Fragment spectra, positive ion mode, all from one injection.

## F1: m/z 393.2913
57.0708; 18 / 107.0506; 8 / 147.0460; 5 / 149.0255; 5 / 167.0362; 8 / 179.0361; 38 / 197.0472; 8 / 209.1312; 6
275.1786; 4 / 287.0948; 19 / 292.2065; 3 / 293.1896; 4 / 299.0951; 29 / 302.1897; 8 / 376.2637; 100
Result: Ion formula probably C22H38N3O3+. The selected precursor is its M+1 isotope peak. Eluted at 6.6 min.

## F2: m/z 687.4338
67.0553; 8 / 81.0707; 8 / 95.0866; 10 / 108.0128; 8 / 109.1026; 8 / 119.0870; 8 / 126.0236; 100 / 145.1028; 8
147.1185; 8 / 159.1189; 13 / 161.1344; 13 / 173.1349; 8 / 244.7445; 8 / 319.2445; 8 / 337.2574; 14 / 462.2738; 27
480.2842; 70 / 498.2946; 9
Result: Fragments with one fitting formula: 95.0866 C7H11+, 81.0707 C6H9+, 67.0553 C5H7+. No formula scored well. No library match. Eluted at 6.5 min.

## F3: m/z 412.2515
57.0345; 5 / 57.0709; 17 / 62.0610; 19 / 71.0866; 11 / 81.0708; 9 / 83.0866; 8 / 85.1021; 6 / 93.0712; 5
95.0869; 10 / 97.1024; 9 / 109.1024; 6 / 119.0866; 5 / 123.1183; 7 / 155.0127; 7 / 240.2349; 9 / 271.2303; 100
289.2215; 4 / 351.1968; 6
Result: Candidate ion formulas, none certain: C22H38NO4S+ (91% of fragment height). Top candidate: [M+H]+ of C22H37NO4S. Under C22H38NO4S+: assigned ions: 351.1968 C20H31O3S+, 289.2215 C16H33O2S+, 119.0866 C9H11+, 109.1024 C8H13+, 97.1024 C7H13+, 95.0869 C7H11+, 93.0712 C7H9+, 85.1021 C6H13+, 83.0866 C6H11+, 81.0708 C6H9+, 71.0866 C5H11+, 62.0610 C2H8NO+, 57.0709 C4H9+, 57.0345 C3H5O+. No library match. Eluted at 6.6 min.

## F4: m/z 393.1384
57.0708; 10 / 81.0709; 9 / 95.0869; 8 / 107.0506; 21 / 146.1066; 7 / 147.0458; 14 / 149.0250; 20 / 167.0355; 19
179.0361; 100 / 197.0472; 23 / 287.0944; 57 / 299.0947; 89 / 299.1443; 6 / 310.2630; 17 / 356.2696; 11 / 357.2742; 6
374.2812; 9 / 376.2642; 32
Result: Fragments with one fitting formula: 81.0709 C6H9+, 57.0708 C4H9+. Candidate ion formulas, none certain: C23H22ClN2O2+ (67% of fragment height). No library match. Eluted at 6.6 min.

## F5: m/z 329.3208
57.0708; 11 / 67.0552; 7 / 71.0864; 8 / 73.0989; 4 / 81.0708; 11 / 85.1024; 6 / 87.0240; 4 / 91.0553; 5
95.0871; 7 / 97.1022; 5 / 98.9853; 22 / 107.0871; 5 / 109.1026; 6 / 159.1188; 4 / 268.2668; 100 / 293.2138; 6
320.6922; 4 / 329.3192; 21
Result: Fragments with one fitting formula: 109.1026 C8H13+, 85.1024 C6H13+, 81.0708 C6H9+, 71.0864 C5H11+, 67.0552 C5H7+, 57.0708 C4H9+. No formula scored well. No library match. Eluted at 6.6 min.

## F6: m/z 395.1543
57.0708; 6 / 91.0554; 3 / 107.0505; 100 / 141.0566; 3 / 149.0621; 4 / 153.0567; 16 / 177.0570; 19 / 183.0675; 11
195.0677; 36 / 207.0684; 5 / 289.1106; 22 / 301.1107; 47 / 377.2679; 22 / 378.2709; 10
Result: Fragments with one fitting formula: 57.0708 C4H9+. Candidate ion formulas, none certain: C21H23N4O2S+ (84% of fragment height). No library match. Eluted at 6.6 min.

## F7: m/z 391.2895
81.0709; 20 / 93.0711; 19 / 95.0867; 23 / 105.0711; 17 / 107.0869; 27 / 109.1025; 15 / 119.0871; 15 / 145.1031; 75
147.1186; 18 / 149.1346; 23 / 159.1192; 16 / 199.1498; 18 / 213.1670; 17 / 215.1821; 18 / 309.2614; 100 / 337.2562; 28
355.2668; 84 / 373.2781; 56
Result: Neutral losses: H2O to 373.2781, 2 H2O to 355.2668, 3 H2O to 337.2562. Fragments with one fitting formula: 109.1025 C8H13+, 107.0869 C8H11+, 105.0711 C8H9+, 95.0867 C7H11+, 93.0711 C7H9+, 81.0709 C6H9+. No formula scored well. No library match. Eluted at 6.6 min.

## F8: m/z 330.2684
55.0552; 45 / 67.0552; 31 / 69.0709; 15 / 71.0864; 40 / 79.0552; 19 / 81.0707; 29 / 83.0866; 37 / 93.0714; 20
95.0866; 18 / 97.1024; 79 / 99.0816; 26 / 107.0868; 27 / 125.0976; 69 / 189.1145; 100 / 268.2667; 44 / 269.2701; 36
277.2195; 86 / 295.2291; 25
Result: Fragments with one fitting formula: 107.0868 C8H11+, 99.0816 C6H11O+, 97.1024 C7H13+, 95.0866 C7H11+, 83.0866 C6H11+, 81.0707 C6H9+, 79.0552 C6H7+, 71.0864 C5H11+, 69.0709 C5H9+, 67.0552 C5H7+, 55.0552 C4H7+. No formula scored well. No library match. Eluted at 6.6 min.

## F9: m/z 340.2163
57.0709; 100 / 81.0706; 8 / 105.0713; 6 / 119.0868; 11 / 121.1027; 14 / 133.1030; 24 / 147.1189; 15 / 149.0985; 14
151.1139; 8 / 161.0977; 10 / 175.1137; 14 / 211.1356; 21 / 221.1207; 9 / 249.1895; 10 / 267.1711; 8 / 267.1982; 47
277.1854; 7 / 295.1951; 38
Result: Neutral losses: CH3NO to 295.1951. Fragments with one fitting formula: 119.0868 C9H11+, 81.0706 C6H9+, 57.0709 C4H9+. No formula scored well. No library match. Eluted at 6.5 min.

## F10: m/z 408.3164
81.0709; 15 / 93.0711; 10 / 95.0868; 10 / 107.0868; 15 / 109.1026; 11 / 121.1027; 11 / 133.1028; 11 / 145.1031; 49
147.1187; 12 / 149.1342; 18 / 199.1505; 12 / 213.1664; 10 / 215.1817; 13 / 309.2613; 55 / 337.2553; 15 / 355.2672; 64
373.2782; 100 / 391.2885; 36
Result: Neutral losses: NH3 to 391.2885, H2O + NH3 to 373.2782. Fragments with one fitting formula: 107.0868 C8H11+, 95.0868 C7H11+, 93.0711 C7H9+, 81.0709 C6H9+. No formula scored well. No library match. Eluted at 6.6 min.

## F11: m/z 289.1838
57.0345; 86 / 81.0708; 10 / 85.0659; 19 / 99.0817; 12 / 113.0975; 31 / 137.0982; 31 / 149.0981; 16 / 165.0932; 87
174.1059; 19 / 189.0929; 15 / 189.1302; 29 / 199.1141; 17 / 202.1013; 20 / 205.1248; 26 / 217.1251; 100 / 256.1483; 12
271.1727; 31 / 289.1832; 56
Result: Neutral losses: H2O to 271.1727. Candidate ion formulas, none certain: C15H29O3S+ (90% of fragment height). Under C15H29O3S+: peaks explained: 271.1727 C15H27O2S+, 217.1251 C11H21O2S+, 205.1248 C10H21O2S+, 199.1141 C11H19OS+, 189.1302 C10H21OS+, 189.0929 C9H17O2S+, 165.0932 C7H17O2S+, 113.0975 C7H13O+, 99.0817 C6H11O+, 85.0659 C5H9O+, 81.0708 C6H9+, 57.0345 C3H5O+. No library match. Eluted at 6.5 min.

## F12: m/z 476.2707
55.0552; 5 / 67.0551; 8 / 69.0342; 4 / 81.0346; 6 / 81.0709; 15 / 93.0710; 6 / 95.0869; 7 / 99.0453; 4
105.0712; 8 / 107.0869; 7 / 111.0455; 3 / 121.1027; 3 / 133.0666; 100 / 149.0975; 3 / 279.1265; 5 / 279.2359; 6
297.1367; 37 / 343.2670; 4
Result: Ion formula probably C23H42NO7S+. This scan alone may not settle the call. Much of the strong signal is not assigned to this ion. Eluted at 6.5 min.

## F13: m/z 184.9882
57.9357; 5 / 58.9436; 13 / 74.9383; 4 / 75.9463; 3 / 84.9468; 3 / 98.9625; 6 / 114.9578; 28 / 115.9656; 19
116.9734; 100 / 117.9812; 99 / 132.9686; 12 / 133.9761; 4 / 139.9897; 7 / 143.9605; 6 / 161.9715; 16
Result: Likely inorganic or metal-containing ion. (p = 0.80). Eluted at 6.5 min.

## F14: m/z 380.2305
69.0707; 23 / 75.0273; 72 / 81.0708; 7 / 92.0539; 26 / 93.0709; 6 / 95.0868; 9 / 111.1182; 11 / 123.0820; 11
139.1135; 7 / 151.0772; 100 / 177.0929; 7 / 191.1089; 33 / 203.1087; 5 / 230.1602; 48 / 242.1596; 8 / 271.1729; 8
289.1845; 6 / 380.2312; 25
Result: Fragments with one fitting formula: 111.1182 C8H15+, 95.0868 C7H11+, 93.0709 C7H9+, 81.0708 C6H9+, 69.0707 C5H9+. No formula scored well. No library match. Eluted at 6.6 min.

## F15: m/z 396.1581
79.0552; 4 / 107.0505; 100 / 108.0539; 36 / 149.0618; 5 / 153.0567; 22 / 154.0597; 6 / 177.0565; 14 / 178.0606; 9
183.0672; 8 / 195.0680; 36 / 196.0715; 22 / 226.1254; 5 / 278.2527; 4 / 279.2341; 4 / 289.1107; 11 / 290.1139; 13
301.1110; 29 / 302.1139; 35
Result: Candidate ion formulas, none certain: C18H26N3O5S+ (95% of fragment height). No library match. Eluted at 6.6 min.

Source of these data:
Source: Mus musculus
Acquired on: Q Exactive
Dataset: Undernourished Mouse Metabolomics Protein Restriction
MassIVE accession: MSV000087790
